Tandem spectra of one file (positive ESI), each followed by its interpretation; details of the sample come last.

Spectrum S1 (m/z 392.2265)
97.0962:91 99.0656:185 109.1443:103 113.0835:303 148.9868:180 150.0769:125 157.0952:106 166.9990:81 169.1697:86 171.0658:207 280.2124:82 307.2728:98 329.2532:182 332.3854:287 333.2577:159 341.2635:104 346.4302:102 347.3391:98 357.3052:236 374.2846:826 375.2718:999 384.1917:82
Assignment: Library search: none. Formula: undetermined. Small ions: 171.0658 C9H7N4+, 169.1697 C10H21N2+, 150.0769 C6H8N5+. RT = 0.6 min

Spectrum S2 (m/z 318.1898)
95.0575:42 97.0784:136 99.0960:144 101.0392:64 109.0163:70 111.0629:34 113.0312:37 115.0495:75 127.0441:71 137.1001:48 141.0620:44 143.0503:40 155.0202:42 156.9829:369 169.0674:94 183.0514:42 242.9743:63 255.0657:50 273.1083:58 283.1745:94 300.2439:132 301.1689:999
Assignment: The ion is C15H28NO6+. This scan alone may not settle the call. Some main peaks are unassigned, so the spectrum may be mixed. RT = 0.9 min

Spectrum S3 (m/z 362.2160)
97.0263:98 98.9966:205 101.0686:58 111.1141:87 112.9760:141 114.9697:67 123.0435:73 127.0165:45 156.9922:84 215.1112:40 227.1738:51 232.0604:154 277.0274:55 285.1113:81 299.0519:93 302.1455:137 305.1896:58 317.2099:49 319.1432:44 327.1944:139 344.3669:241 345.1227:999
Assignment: Best ion formula, uncertain: C17H32NO7+. This scan alone may not settle the call. Some main peaks are unassigned, so the spectrum may be mixed. RT = 0.4 min

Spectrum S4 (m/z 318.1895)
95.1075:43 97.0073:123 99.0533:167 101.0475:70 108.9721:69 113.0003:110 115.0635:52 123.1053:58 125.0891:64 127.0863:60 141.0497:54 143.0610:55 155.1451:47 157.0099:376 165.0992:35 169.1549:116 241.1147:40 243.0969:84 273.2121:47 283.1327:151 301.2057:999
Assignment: The ion is C15H28NO6+. This scan alone may not settle the call. Some main peaks are unassigned, so the spectrum may be mixed. RT = 0.3 min

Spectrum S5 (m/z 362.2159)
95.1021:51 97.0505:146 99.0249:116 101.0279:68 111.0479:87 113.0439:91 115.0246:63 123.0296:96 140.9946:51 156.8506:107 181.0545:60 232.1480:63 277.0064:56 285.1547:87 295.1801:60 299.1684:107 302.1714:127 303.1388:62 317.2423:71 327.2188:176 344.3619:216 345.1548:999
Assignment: The ion is C17H32NO7+. This scan alone may not settle the call. Some main peaks are unassigned, so the spectrum may be mixed. RT = 1.0 min

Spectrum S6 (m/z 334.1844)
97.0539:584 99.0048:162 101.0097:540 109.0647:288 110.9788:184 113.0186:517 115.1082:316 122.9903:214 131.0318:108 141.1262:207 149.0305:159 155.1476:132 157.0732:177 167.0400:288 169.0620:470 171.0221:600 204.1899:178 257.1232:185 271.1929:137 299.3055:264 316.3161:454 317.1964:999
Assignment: Best ion formula, uncertain: C15H28NO7+. Some main peaks are unassigned, so the spectrum may be mixed. RT = 0.3 min

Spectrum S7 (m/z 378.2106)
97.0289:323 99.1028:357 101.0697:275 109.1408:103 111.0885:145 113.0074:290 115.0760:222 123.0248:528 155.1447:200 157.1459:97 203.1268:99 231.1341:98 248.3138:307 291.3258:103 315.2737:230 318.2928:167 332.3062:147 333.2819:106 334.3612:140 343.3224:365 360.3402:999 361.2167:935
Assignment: Best ion formula, uncertain: C17H32NO8+. This scan alone may not settle the call. Some main peaks are unassigned, so the spectrum may be mixed. RT = 0.7 min

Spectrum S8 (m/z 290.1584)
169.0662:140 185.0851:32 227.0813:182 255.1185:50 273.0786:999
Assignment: The ion is C13H24NO6+. This scan alone may not settle the call. Some main peaks are unassigned, so the spectrum may be mixed. RT = 0.8 min

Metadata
Organism or sample type: Homo sapiens
Acquired on: LTQ Velos ETD
Study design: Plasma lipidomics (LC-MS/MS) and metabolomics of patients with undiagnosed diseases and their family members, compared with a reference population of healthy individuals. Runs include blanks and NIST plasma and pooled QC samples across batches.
Sample metadata: method: LC-MS/MS lipidomics, positive mode; material: blood plasma; clinical group: undiagnosed disease network participant (proband or relative)
Study: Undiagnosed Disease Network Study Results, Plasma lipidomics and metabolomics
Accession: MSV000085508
